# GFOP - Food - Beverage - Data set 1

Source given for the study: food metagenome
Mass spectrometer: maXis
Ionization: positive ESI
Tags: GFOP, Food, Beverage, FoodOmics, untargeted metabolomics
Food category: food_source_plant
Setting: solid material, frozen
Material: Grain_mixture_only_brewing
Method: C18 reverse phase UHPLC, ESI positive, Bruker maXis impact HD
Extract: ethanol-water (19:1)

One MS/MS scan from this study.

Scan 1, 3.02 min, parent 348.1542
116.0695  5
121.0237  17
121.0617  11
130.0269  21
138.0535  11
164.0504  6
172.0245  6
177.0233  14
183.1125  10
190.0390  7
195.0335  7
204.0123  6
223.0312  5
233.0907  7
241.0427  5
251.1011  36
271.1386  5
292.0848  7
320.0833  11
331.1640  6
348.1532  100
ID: C15H23N3NaO5+; most likely C15H23N3O5 as [M+Na]+. No structure assigned. Class: Carboxylic acids and derivatives. This ion alone may not settle the call.
Peak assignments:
  121.0237 = C2H5N2O4+
  130.0269 = C6H5NNaO+
  138.0535 = C5H9NNaO2+
  172.0245 = C6H6NO5+
  183.1125 = C9H15N2O2+
  233.0907 = C10H14N2NaO3+
  251.1011 = C10H16N2NaO4+ (C5H7NO lost)
  348.1532 = C15H23N3NaO5+ (precursor)
